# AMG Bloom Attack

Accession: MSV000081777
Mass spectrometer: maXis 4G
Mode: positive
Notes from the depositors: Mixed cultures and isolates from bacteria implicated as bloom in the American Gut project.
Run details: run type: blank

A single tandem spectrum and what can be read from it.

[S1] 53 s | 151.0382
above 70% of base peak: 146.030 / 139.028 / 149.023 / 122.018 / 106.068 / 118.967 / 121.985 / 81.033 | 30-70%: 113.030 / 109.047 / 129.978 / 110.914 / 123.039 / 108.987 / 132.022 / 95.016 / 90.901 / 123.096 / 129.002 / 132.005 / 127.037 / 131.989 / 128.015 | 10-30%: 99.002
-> Ion formula probably C6H8NaO3+. This ion alone may not settle the call. Much of the strong signal is not assigned to this ion.
